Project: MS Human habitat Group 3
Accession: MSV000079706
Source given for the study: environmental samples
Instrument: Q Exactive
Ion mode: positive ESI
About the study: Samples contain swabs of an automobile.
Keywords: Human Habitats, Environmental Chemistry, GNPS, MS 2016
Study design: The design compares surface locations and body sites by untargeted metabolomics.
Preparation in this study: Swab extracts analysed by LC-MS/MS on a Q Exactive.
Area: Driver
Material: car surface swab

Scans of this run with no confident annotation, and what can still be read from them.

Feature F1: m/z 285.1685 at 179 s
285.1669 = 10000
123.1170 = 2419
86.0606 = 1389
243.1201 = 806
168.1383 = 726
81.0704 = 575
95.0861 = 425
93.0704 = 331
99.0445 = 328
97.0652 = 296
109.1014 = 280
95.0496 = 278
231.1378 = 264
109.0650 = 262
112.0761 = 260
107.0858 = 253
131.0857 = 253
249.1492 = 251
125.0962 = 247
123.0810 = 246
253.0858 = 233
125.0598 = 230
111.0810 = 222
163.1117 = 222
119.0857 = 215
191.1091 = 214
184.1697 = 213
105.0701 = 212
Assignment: Mass differences fit 3 H2O to 231.1378, C6H10O5 to 123.1170. By mass alone: 163.1117 C11H15O+, 131.0857 C10H11+, 125.0962 C8H13O+, 125.0598 C7H9O2+, 123.1170 C9H15+, 123.0810 C8H11O+, 119.0857 C9H11+, 112.0761 C6H10NO+, 111.0810 C7H11O+, 109.1014 C8H13+, 109.0650 C7H9O+, 107.0858 C8H11+, 105.0701 C8H9+, 99.0445 C5H7O2+, 97.0652 C6H9O+, 95.0861 C7H11+, 95.0496 C6H7O+, 93.0704 C7H9+, 86.0606 C4H8NO+, 81.0704 C6H9+. No formula scored well. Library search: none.

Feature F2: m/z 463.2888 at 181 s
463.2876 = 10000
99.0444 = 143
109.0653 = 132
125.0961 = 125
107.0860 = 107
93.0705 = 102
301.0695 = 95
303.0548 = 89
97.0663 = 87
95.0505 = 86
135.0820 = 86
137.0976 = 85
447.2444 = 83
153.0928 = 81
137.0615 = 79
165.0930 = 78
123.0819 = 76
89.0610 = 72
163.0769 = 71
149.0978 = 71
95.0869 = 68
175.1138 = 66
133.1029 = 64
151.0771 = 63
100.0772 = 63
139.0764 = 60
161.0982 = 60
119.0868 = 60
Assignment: Tentative composition C21H44NaO9+. This ion alone may not settle the call.

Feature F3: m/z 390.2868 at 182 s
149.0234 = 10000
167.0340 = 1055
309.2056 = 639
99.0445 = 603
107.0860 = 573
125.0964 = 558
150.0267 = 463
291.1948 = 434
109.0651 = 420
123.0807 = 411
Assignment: By mass alone: 125.0964 C8H13O+, 107.0860 C8H11+, 99.0445 C5H7O2+. No formula scored well. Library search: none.

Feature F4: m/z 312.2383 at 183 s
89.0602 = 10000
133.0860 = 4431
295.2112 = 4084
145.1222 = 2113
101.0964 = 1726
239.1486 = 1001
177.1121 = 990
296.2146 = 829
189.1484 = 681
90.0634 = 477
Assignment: Likely 2-[2-[2-[2-(2-butoxyethoxy)ethoxy]ethoxy]ethoxy]ethanol, CCCCOCCOCCOCCOCCOCCO (C14H30O6, [M+NH4]+). Likely class: Organooxygen compounds.
Peaks:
295.2112 C14H31O6+
239.1486 C10H23O6+ from *OCCOCCOCCOCCOCCO
145.1222 C8H17O2+ from *CCOCCOCCCC
133.0860 C6H13O3+ from *CCOCCOCCO
101.0964 C6H13O+ from *CCOCCCC
89.0602 C4H9O2+ from *CCOCCO
Ranked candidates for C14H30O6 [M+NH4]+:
73% 2-[2-[2-[2-(2-butoxyethoxy)ethoxy]ethoxy]ethoxy]ethanol, CCCCOCCOCCOCCOCCOCCO
27% none of these

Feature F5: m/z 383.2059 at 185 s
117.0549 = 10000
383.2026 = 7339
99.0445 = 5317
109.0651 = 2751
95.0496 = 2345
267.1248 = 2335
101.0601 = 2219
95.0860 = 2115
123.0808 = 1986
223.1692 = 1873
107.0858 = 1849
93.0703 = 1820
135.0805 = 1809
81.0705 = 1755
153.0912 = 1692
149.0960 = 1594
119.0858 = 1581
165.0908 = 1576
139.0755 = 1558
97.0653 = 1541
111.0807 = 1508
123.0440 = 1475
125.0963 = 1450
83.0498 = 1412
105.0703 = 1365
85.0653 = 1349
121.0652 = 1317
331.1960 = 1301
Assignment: Formula candidates: C20H31O7+ (score 0.83, explains 95%). Assuming C20H31O7+: fragment formulas: 223.1692 C14H23O2+, 165.0908 C10H13O2+, 153.0912 C9H13O2+, 149.0960 C10H13O+, 139.0755 C8H11O2+, 125.0963 C8H13O+, 123.0808 C8H11O+, 123.0440 C7H7O2+, 121.0652 C8H9O+, 119.0858 C9H11+, 117.0549 C5H9O3+, 111.0807 C7H11O+, 109.0651 C7H9O+, 107.0858 C8H11+, 105.0703 C8H9+, 101.0601 C5H9O2+, 99.0445 C5H7O2+, 97.0653 C6H9O+, 95.0860 C7H11+, 95.0496 C6H7O+, 93.0703 C7H9+, 85.0653 C5H9O+, 83.0498 C5H7O+, 81.0705 C6H9+. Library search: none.

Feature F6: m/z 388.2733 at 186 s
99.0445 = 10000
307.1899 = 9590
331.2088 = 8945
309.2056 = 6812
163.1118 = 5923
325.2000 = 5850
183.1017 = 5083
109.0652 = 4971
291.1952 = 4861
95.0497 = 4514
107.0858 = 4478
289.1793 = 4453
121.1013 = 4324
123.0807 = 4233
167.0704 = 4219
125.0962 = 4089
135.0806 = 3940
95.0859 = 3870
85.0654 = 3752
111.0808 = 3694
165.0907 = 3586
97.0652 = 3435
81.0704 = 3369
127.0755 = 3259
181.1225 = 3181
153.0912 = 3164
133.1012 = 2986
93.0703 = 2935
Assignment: By mass alone: 163.1118 C11H15O+, 133.1012 C10H13+, 127.0755 C7H11O2+, 125.0962 C8H13O+, 123.0807 C8H11O+, 121.1013 C9H13+, 111.0808 C7H11O+, 109.0652 C7H9O+, 107.0858 C8H11+, 99.0445 C5H7O2+, 97.0652 C6H9O+, 95.0859 C7H11+, 95.0497 C6H7O+, 93.0703 C7H9+, 85.0654 C5H9O+, 81.0704 C6H9+. No formula scored well. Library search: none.

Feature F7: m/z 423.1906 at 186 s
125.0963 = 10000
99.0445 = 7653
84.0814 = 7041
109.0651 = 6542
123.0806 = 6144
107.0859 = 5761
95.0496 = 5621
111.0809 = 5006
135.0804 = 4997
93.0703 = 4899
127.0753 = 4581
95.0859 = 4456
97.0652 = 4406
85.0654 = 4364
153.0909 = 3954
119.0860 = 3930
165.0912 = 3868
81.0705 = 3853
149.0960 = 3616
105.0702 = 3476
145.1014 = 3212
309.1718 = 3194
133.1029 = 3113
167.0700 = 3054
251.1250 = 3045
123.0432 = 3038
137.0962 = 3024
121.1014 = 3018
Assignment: By mass alone: 145.1014 C11H13+, 137.0962 C9H13O+, 127.0753 C7H11O2+, 125.0963 C8H13O+, 123.0806 C8H11O+, 121.1014 C9H13+, 119.0860 C9H11+, 111.0809 C7H11O+, 109.0651 C7H9O+, 107.0859 C8H11+, 105.0702 C8H9+, 99.0445 C5H7O2+, 97.0652 C6H9O+, 95.0859 C7H11+, 95.0496 C6H7O+, 93.0703 C7H9+, 85.0654 C5H9O+, 84.0814 C5H10N+, 81.0705 C6H9+. Formula candidates: C24H27N2O5+ (score 0.46, explains 100%). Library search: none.

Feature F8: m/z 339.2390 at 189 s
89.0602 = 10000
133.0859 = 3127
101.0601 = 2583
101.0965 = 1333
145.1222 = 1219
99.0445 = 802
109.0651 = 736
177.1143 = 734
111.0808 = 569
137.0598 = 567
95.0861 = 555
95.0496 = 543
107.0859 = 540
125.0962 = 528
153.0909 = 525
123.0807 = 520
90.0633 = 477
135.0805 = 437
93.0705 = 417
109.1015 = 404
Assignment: By mass alone: 133.0859 C6H13O3+, 125.0962 C8H13O+, 123.0807 C8H11O+, 111.0808 C7H11O+, 109.0651 C7H9O+, 107.0859 C8H11+, 101.0965 C6H13O+, 101.0601 C5H9O2+, 99.0445 C5H7O2+, 95.0861 C7H11+, 95.0496 C6H7O+, 89.0602 C4H9O2+. Formula candidates: C16H35O7+ (score 0.10, explains 92%). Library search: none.

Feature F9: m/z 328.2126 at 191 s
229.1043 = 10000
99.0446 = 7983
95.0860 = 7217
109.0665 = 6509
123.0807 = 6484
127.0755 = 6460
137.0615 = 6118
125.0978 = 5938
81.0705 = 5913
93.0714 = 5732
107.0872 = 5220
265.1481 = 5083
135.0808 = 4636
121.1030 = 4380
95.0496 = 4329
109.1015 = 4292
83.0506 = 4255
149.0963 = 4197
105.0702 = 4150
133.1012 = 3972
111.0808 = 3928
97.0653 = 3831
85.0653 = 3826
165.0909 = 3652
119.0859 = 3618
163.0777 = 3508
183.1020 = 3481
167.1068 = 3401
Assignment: Tentative composition C17H30NO5+. This ion alone may not settle the call.
Peaks:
183.1020 C10H15O3+
167.1068 C10H15O2+
165.0909 C10H13O2+
149.0963 C10H13O+
133.1012 C10H13+
127.0755 C7H11O2+
123.0807 C8H11O+
119.0859 C9H11+
111.0808 C7H11O+
109.1015 C8H13+
105.0702 C8H9+
99.0446 C5H7O2+
97.0653 C6H9O+
95.0860 C7H11+
95.0496 C6H7O+
85.0653 C5H9O+
81.0705 C6H9+

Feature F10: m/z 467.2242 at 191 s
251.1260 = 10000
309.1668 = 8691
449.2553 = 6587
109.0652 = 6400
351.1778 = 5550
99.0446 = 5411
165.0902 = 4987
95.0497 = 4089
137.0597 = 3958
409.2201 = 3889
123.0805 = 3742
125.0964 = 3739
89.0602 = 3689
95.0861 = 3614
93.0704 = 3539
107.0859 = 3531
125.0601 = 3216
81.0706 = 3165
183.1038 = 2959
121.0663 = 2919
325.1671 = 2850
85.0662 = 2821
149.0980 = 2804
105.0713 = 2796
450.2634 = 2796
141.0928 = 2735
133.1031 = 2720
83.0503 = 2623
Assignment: By mass alone: 125.0964 C8H13O+, 125.0601 C7H9O2+, 123.0805 C8H11O+, 109.0652 C7H9O+, 107.0859 C8H11+, 99.0446 C5H7O2+, 95.0861 C7H11+, 95.0497 C6H7O+, 93.0704 C7H9+, 89.0602 C4H9O2+, 81.0706 C6H9+. No formula scored well. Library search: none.

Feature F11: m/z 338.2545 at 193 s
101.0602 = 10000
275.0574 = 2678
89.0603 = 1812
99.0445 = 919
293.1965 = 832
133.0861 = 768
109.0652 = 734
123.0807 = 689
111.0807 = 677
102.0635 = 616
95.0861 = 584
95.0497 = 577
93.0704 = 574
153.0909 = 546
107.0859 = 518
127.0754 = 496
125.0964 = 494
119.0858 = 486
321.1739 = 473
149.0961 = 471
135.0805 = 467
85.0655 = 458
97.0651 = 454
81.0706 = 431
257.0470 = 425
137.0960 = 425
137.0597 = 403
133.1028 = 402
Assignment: Tentative composition C16H36NO6+. This ion alone may not settle the call.
Peaks:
293.1965 C14H29O6+
153.0909 C9H13O2+
149.0961 C10H13O+
137.0960 C9H13O+
137.0597 C8H9O2+
133.0861 C6H13O3+
127.0754 C7H11O2+
125.0964 C8H13O+
123.0807 C8H11O+
119.0858 C9H11+
111.0807 C7H11O+
109.0652 C7H9O+
107.0859 C8H11+
101.0602 C5H9O2+
99.0445 C5H7O2+
97.0651 C6H9O+
95.0861 C7H11+
95.0497 C6H7O+
93.0704 C7H9+
89.0603 C4H9O2+
85.0655 C5H9O+
81.0706 C6H9+

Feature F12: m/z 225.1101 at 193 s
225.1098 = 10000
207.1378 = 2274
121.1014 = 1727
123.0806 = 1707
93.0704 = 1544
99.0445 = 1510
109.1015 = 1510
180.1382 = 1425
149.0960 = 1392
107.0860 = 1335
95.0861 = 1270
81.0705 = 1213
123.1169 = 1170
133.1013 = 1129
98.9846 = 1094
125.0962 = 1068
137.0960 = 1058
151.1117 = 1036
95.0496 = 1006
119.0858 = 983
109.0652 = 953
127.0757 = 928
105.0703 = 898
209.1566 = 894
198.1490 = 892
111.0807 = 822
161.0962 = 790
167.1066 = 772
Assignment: C10H18NaO4+; most likely C10H18O4 as [M+Na]+. No structure assigned. This ion alone may not settle the call.
Peaks:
225.1098 precursor
167.1066 C10H15O2+
151.1117 C10H15O+
149.0960 C10H13O+
137.0960 C9H13O+
133.1013 C10H13+
127.0757 C7H11O2+
125.0962 C8H13O+
123.1169 C9H15+
123.0806 C8H11O+
121.1014 C9H13+
119.0858 C9H11+
111.0807 C7H11O+
109.1015 C8H13+
109.0652 C7H9O+
107.0860 C8H11+
105.0703 C8H9+
99.0445 C5H7O2+
95.0861 C7H11+
95.0496 C6H7O+
93.0704 C7H9+
81.0705 C6H9+

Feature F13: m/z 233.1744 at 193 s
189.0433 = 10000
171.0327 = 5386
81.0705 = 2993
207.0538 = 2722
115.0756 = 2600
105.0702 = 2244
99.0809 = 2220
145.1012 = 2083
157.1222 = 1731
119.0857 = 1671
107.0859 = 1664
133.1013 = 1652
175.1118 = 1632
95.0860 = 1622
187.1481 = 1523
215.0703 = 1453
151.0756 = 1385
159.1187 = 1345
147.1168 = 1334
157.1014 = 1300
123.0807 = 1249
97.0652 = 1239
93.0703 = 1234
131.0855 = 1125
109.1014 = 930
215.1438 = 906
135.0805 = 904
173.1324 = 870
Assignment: Tentative composition C12H25O4+. This spectrum alone may not be enough to confirm it.

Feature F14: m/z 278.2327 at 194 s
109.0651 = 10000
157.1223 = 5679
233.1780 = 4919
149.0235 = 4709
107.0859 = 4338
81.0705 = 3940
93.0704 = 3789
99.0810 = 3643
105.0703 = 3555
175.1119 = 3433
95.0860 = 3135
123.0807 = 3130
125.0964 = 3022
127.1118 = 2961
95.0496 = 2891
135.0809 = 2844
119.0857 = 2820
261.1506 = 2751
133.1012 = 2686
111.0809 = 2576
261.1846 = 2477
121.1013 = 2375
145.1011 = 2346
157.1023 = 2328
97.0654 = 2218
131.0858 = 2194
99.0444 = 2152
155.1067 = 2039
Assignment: No formula scored well. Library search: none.

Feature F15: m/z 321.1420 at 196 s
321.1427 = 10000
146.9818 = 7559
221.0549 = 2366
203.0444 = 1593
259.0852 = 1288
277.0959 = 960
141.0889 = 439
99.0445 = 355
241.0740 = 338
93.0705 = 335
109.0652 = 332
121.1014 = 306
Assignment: Likely Bis(2-butoxyethyl) hydrogen phosphate, CCCCOCCOP(=O)(O)OCCOCCCC (C12H27O6P, [M+Na]+).
Peaks:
321.1427 precursor
221.0549 C6H15NaO5P+
203.0444 C6H13NaO4P+
146.9818 C2H5NaO4P+
141.0889 C6H14NaO2+
121.1014 C9H13+
109.0652 C7H9O+
99.0445 C5H7O2+
93.0705 C7H9+
Ranked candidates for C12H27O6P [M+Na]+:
70% Bis(2-butoxyethyl) hydrogen phosphate, CCCCOCCOP(=O)(O)OCCOCCCC
30% none of these

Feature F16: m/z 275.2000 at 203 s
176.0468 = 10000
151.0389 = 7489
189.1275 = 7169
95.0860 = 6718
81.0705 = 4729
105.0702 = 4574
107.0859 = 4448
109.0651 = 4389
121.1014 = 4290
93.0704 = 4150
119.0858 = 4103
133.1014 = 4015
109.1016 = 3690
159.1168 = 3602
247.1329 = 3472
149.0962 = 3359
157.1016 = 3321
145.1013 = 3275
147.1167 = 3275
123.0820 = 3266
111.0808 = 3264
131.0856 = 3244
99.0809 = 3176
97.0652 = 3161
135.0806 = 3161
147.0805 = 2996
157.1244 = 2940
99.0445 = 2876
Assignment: Ion formula C18H27O2+; adduct and structure open.
Peaks:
189.1275 C13H17O+
159.1168 C12H15+
157.1016 C12H13+
149.0962 C10H13O+
147.1167 C11H15+
147.0805 C10H11O+
145.1013 C11H13+
133.1014 C10H13+
131.0856 C10H11+
121.1014 C9H13+
119.0858 C9H11+
111.0808 C7H11O+
109.1016 C8H13+
109.0651 C7H9O+
107.0859 C8H11+
105.0702 C8H9+
99.0809 C6H11O+
99.0445 C5H7O2+
97.0652 C6H9O+
95.0860 C7H11+
93.0704 C7H9+
81.0705 C6H9+

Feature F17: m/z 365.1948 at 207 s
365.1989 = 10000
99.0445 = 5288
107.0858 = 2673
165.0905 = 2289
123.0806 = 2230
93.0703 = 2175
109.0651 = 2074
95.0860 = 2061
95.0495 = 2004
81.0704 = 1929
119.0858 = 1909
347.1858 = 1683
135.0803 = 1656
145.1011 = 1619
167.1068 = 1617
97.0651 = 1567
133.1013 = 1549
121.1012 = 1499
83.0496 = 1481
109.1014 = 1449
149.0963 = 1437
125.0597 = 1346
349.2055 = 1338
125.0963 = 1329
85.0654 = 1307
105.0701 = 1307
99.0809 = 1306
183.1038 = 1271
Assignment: Mass differences fit H2O to 347.1858. Formula candidates: C20H29O6+ (score 0.90, explains 100%). If right, neutral C20H28O6, [M+H]+. Assuming C20H29O6+: fragment formulas: 347.1858 C20H27O5+, 167.1068 C10H15O2+, 165.0905 C10H13O2+, 149.0963 C10H13O+, 145.1011 C11H13+, 133.1013 C10H13+, 125.0963 C8H13O+, 125.0597 C7H9O2+, 123.0806 C8H11O+, 121.1012 C9H13+, 119.0858 C9H11+, 109.1014 C8H13+, 109.0651 C7H9O+, 107.0858 C8H11+, 105.0701 C8H9+, 99.0809 C6H11O+, 99.0445 C5H7O2+, 97.0651 C6H9O+, 95.0860 C7H11+, 95.0495 C6H7O+, 93.0703 C7H9+, 85.0654 C5H9O+, 83.0496 C5H7O+, 81.0704 C6H9+. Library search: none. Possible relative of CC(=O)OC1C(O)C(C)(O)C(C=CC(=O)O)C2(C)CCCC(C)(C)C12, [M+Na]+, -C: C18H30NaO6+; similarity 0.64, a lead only.

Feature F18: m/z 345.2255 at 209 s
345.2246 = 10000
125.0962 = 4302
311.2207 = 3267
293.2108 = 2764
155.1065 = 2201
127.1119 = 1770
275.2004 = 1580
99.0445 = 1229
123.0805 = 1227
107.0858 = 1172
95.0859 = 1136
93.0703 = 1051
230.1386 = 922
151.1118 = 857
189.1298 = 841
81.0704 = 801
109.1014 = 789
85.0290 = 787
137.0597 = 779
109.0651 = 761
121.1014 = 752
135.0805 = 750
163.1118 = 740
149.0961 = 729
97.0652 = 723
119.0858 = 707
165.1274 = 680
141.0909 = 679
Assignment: By mass alone: 165.1274 C11H17O+, 163.1118 C11H15O+, 151.1118 C10H15O+, 149.0961 C10H13O+, 127.1119 C8H15O+, 125.0962 C8H13O+, 123.0805 C8H11O+, 121.1014 C9H13+, 119.0858 C9H11+, 109.1014 C8H13+, 109.0651 C7H9O+, 107.0858 C8H11+, 99.0445 C5H7O2+, 97.0652 C6H9O+, 95.0859 C7H11+, 93.0703 C7H9+, 85.0290 C4H5O2+, 81.0704 C6H9+. Formula candidates: C18H33O6+ (score 0.28, explains 92%). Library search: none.

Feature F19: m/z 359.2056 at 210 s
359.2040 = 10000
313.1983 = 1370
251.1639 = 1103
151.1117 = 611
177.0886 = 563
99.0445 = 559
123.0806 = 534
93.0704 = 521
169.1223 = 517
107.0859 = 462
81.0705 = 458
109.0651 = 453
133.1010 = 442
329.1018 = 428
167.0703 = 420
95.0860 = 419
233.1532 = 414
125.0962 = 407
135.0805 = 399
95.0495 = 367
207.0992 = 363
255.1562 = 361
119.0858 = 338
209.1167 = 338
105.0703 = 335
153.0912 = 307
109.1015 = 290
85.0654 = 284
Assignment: By mass alone: 151.1117 C10H15O+, 133.1010 C10H13+, 125.0962 C8H13O+, 123.0806 C8H11O+, 119.0858 C9H11+, 109.1015 C8H13+, 109.0651 C7H9O+, 107.0859 C8H11+, 105.0703 C8H9+, 99.0445 C5H7O2+, 95.0860 C7H11+, 95.0495 C6H7O+, 93.0704 C7H9+, 85.0654 C5H9O+, 81.0705 C6H9+. No formula scored well. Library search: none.
